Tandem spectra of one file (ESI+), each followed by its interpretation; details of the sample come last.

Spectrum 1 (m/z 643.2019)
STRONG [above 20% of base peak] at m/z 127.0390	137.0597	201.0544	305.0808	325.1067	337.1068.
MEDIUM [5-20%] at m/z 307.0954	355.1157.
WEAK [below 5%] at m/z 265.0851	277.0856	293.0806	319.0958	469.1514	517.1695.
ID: Assigned ions: 337.1068 C20H17O5+, 325.1067 C19H17O5+, 305.0808 C19H13O4+, 293.0806 C18H13O4+, 201.0544 C12H9O3+, 137.0597 C8H9O2+. C32H35O14+; most likely C32H34O14 as [M+H]+. No structure assigned. Confidence 0.84. Elutes at 5.5 min.
Ranked candidates for C32H34O14 [M+H]+: COc1cc(C2Oc3c(OC)cc(C=CC(=O)OCC4OC(Oc5c(C)occc5=O)C(O)C(O)C4O)cc3C2CO)ccc1O (in silico) 12%; none of these 88%

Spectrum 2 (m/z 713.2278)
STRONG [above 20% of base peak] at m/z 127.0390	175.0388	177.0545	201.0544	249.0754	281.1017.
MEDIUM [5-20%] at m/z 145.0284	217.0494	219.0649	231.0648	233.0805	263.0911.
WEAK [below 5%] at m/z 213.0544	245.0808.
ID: Ion formula probably C32H41O18+. Another ion of the same compound would help confirm this. Confidence 0.64. Elutes at 4.9 min.

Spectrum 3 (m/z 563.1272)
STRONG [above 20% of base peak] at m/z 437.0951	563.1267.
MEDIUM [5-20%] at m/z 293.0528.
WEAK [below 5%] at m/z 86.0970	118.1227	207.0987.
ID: Assigned ions: 437.0951 C20H18N2NaO8+, 293.0528 C14H10N2NaO4+. Ion formula probably C26H24N2NaO11+. Likely class: Harmala alkaloids. Confidence 0.51. Elutes at 5.3 min.

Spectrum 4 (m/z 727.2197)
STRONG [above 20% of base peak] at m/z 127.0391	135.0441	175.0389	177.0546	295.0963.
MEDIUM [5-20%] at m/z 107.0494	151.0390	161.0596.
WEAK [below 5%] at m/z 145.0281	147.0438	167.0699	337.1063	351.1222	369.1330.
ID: Fragments with one fitting formula: 107.0494 C7H7O+. Formula candidates: C34H40NaO16+ (94% of fragment height). Elutes at 5.2 min.

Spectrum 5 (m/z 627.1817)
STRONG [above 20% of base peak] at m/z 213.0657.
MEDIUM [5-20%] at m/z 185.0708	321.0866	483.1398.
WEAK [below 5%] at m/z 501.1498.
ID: Ion formula probably C28H32N2NaO13+. Another ion of the same compound would help confirm this. Confidence 0.63. Elutes at 5.1 min.

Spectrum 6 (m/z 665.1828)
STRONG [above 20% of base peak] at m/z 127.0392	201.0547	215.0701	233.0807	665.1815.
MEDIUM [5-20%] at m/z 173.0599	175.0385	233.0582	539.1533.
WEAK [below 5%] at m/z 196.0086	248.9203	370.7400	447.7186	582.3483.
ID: C32H34NaO14+; most likely C32H34O14 as [M+Na]+. No structure assigned. Another ion of the same compound would help confirm this. Confidence 0.78. Elutes at 5.5 min.

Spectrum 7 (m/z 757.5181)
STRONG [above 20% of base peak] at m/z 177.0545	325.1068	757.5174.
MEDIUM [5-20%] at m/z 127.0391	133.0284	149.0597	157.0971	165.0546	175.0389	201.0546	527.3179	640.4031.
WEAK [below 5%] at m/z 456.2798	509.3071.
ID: Fragments with one fitting formula: 157.0971 C7H13N2O2+. Formula candidates: C44H73N2O6S+ (97% of fragment height). Elutes at 5.2 min.

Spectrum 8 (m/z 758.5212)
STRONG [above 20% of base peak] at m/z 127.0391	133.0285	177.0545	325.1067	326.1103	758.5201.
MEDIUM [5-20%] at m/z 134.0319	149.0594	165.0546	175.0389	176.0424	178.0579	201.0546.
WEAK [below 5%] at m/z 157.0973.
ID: Fragments with one fitting formula: 157.0973 C7H13N2O2+. Elutes at 5.2 min.

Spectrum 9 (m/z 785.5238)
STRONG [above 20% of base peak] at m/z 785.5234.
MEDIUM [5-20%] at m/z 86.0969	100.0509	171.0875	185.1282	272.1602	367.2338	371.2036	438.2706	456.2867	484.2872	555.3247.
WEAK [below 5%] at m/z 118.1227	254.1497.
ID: Fragments with one fitting formula: 171.0875 C6H11N4O2+, 118.1227 C6H16NO+, 100.0509 C3H6N3O+. Elutes at 5.4 min.

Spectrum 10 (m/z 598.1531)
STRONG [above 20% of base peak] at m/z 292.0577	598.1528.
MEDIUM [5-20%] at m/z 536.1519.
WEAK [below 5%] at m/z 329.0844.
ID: Ion formula probably C27H29NNaO13+. Another ion of the same compound would help confirm this. Confidence 0.63. Elutes at 5.3 min.

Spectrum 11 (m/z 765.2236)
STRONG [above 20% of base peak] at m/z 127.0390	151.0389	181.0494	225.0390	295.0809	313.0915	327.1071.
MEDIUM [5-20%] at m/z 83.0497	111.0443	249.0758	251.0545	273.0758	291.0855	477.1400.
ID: C35H41O19+; most likely C35H40O19 as [M+H]+. No structure assigned. Likely class: Tannins. Confidence 0.80. Elutes at 5.3 min.

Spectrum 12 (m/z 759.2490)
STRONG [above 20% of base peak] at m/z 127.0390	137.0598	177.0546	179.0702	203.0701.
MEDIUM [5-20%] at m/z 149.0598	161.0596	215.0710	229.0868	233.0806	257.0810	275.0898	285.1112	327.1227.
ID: Fragments with one fitting formula: 137.0598 C8H9O2+. Elutes at 5.1 min.

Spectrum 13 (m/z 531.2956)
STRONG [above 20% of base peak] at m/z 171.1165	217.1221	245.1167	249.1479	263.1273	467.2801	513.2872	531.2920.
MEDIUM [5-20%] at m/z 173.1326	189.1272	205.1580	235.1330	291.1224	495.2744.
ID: Mass differences fit 2 H2O to 495.2744, CH2O2 + H2O to 467.2801. Fragments with one fitting formula: 173.1326 C13H17+, 171.1165 C13H15+. Formula candidates: C31H39N4O4+ (87% of fragment height). Elutes at 5.5 min.

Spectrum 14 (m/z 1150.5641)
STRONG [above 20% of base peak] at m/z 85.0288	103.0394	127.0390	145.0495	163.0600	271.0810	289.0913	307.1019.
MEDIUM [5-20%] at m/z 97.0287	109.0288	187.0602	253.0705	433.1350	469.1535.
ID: Main product ions: 163.0600 C6H11O5+, 145.0495 C6H9O4+. Tentatively CC1(C)CCC2(C(=O)OC3OC(COC4OC(COC(=O)CC(C)(O)CC(=O)O)C(O)C(O)C4O)C(O)C(OC4OC(CO)C(O)C(O)C4O)C3O)C(O)CC3(C)C(=CCC4C5(C)CCC(O)C(C)(C(=O)O)C5CCC43C)C2C1 or a related isomer (C54H84O25, [M+NH4]+). Confidence 0.50. Elutes at 5.0 min.

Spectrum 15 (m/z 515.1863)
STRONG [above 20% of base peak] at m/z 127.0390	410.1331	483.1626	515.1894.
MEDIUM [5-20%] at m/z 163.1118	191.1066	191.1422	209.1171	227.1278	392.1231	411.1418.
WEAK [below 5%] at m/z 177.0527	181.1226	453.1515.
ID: Fragments with one fitting formula: 163.1118 C11H15O+. Elutes at 5.2 min.

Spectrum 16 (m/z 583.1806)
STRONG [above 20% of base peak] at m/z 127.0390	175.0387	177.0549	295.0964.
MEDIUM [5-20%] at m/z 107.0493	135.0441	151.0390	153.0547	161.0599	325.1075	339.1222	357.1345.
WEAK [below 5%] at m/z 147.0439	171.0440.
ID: Formula candidates: C30H31O12+ (87% of fragment height). If right, neutral C30H30O12, [M+H]+. If C30H31O12+: assigned ions: 325.1075 C19H17O5+, 295.0964 C18H15O4+, 177.0549 C10H9O3+, 175.0387 C10H7O3+, 153.0547 C8H9O3+, 135.0441 C8H7O2+. Elutes at 4.9 min.

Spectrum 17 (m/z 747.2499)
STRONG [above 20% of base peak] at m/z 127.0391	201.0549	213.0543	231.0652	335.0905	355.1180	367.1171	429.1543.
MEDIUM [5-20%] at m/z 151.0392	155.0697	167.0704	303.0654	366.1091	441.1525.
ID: Formula candidates: C36H43O17+ (83% of fragment height). If right, neutral C36H42O17, [M+H]+. If C36H43O17+: assigned ions: 429.1543 C23H25O8+, 367.1171 C21H19O6+, 355.1180 C20H19O6+, 335.0905 C20H15O5+, 231.0652 C13H11O4+, 201.0549 C12H9O3+. Elutes at 5.2 min.

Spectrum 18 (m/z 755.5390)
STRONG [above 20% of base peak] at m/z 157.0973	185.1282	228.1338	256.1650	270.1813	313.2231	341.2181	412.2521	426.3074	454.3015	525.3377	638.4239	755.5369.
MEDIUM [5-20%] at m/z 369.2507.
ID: Fragments with one fitting formula: 157.0973 C7H13N2O2+. Elutes at 5.4 min.

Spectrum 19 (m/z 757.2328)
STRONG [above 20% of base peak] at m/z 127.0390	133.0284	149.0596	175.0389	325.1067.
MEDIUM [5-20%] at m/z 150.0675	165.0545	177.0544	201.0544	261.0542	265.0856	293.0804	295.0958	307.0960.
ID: Formula candidates: C37H41O17+ (98% of fragment height). If right, neutral C37H40O17, [M+H]+. If C37H41O17+: fragments: 325.1067 C19H17O5+, 175.0389 C10H7O3+, 149.0596 C9H9O2+, 133.0284 C8H5O2+. Elutes at 5.1 min.

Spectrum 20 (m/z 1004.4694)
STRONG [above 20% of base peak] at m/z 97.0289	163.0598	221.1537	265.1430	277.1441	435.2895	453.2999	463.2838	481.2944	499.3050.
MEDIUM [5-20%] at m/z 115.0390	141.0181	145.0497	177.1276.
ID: Assigned ions: 499.3050 C30H43O6+, 481.2944 C30H41O5+. Ion formula probably C47H74NO22+. Confidence 0.82. Elutes at 4.9 min.

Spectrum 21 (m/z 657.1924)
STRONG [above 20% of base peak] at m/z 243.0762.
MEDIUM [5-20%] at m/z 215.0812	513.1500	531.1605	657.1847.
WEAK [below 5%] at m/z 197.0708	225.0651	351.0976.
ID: Formula candidates: C31H33N2O14+ (95% of fragment height). Elutes at 5.2 min.

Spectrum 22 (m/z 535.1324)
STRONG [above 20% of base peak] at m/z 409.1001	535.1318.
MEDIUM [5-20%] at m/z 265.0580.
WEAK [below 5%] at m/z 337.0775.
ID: Ion formula probably C22H28KN2O11+. Another ion of the same compound would help confirm this. Confidence 0.70. Elutes at 5.0 min.

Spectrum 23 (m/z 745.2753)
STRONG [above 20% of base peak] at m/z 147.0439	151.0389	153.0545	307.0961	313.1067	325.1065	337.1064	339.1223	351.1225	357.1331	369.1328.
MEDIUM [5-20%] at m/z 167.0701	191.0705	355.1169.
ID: Formula candidates: C30H49O21+ (100% of fragment height). If right, neutral C30H48O21, [M+H]+. If C30H49O21+: main product ions: 357.1331 C20H21O6+, 153.0545 C8H9O3+. Elutes at 5.1 min.

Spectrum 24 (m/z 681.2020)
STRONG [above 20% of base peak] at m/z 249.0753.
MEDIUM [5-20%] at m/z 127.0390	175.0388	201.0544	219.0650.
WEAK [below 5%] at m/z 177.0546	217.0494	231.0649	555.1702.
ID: The ion is C31H37O17+. This scan alone may not settle the call. Confidence 0.94. Elutes at 4.9 min.

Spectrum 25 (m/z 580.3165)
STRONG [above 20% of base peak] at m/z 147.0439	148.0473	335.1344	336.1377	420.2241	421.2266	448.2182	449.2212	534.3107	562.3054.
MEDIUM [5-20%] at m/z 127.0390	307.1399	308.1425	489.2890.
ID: Mass differences fit H2O to 562.3054, CH2O2 to 534.3107. The ion is C27H43N6O8+. What was isolated is the M+1 isotope of that ion. Elutes at 5.4 min.

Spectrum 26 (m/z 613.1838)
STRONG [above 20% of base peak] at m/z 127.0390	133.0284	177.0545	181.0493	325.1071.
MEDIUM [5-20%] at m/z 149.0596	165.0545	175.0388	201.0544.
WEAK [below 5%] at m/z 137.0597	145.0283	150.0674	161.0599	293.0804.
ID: Formula candidates: C19H38N2O18P+ (100% of fragment height). Elutes at 4.9 min.

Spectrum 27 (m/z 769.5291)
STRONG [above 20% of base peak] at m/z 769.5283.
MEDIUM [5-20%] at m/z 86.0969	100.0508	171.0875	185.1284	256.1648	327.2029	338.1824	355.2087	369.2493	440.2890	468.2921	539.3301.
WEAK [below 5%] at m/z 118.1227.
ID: Fragments with one fitting formula: 171.0875 C6H11N4O2+, 100.0508 C3H6N3O+, 86.0969 C5H12N+. Elutes at 5.5 min.

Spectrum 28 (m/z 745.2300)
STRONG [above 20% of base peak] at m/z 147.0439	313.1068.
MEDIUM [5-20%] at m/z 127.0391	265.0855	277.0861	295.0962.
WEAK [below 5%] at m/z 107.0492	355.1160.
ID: Formula candidates: C34H42NaO17+ (92% of fragment height). Elutes at 5.0 min.

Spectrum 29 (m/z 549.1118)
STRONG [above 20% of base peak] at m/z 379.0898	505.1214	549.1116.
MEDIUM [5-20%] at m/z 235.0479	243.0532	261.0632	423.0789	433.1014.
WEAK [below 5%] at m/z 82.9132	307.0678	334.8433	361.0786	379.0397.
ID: Mass differences fit CO2 to 505.1214. Formula candidates: C20H26N2O14P+ (79% of fragment height). Elutes at 5.4 min.

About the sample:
Organism or sample type: Saponaria officinalis
MS platform: Orbitrap Fusion
Study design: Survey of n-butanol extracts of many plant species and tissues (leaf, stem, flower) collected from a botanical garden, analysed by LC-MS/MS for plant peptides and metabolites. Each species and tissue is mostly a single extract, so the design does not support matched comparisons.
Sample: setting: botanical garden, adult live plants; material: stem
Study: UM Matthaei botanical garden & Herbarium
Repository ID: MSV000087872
